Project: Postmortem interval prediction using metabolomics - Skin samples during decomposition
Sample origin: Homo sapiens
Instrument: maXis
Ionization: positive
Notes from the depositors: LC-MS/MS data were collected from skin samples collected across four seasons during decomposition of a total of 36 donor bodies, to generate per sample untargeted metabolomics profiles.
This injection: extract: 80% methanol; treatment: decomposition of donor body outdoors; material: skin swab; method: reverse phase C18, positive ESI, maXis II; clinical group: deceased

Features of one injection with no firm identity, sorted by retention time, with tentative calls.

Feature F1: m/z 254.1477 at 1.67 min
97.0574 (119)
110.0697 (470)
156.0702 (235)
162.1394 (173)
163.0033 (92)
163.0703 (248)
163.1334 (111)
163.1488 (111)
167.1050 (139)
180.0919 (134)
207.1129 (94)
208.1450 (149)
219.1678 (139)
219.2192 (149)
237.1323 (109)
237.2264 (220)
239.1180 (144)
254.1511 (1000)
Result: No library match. Formula: undetermined. Losses from the precursor: CH2O2 to 208.1450.

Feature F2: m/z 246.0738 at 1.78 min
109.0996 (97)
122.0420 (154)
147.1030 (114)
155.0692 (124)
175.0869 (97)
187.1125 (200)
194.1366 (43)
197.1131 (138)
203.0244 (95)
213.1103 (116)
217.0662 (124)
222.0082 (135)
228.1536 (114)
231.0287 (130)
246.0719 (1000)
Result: Ion formula probably C11H13NNaO4+. Another ion of the same compound would help confirm this.

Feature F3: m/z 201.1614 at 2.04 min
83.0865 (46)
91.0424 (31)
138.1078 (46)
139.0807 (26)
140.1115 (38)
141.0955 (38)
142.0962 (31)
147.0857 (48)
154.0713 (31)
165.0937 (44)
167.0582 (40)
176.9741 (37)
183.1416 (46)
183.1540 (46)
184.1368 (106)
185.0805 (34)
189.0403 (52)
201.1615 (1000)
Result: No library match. Formula: undetermined. Losses from the precursor: NH3 to 184.1368. Low-mass fragments fit 83.0865 C6H11+.

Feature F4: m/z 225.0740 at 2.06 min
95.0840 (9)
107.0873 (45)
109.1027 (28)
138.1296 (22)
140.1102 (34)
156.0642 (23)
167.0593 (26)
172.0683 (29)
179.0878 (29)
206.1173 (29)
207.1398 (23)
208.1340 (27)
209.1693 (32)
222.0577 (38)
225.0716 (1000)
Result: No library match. Formula: undetermined.

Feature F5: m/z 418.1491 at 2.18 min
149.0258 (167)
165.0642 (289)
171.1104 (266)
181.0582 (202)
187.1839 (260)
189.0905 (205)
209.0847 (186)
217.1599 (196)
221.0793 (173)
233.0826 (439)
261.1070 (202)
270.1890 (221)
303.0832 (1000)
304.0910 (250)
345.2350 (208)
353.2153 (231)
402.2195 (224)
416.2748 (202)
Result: Ion formula probably C21H24NO8+.

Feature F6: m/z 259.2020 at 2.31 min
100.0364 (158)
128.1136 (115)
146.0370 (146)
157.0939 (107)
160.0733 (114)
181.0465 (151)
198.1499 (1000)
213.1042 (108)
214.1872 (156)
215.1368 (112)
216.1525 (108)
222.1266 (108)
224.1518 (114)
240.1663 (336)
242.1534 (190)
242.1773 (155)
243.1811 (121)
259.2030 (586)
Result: Ion formula probably C13H27N2O3+. This scan alone may not settle the call.

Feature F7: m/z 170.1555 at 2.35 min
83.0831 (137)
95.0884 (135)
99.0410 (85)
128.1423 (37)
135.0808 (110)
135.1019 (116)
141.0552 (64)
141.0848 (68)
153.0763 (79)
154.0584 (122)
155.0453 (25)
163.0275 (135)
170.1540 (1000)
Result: Ion formula probably C10H20NO+. May be an in-source fragment.

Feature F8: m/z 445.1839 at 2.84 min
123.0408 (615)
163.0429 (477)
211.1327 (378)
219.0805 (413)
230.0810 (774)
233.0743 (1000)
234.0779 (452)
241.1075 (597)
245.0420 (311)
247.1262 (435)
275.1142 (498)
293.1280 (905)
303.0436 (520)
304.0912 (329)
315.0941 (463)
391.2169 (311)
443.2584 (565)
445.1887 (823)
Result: Ion formula C22H30NaO8+; adduct and structure open. Likely class: Dibenzylbutane lignans. Another ion of the same compound would help confirm this.
Fragment ions: m/z 445.1887 C22H30NaO8+ precursor | m/z 275.1142 C12H19O7+ | m/z 241.1075 C12H17O5+ | m/z 123.0408 C5H8NaO2+

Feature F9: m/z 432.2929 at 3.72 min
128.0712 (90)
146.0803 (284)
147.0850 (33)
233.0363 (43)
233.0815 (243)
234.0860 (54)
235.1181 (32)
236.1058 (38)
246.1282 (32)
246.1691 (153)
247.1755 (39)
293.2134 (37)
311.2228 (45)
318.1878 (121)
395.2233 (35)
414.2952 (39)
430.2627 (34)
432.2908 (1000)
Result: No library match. Formula: undetermined. Low-mass fragments fit 146.0803 C6H12NO3+.

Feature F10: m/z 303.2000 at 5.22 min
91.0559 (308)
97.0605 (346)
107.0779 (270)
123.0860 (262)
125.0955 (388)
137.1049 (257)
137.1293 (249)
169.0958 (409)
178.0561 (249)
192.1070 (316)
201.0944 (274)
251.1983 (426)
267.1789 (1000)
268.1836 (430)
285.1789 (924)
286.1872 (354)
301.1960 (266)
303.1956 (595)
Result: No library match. Formula: undetermined. Losses from the precursor: 2 H2O to 267.1789.

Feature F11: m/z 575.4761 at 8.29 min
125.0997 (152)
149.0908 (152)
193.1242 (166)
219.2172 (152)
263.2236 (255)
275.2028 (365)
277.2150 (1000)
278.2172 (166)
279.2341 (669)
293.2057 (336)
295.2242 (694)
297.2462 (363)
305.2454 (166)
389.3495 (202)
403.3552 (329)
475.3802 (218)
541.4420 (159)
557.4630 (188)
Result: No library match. Formula: undetermined. Losses from the precursor: H2O to 557.4630. Low-mass fragments fit 149.0908 C5H13N2O3+.

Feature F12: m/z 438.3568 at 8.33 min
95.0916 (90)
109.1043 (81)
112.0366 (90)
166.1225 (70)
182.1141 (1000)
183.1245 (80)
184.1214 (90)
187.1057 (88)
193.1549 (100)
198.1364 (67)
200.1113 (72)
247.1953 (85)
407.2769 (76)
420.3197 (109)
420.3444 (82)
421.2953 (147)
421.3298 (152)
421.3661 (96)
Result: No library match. Formula: undetermined. Losses from the precursor: NH3 to 421.3298.
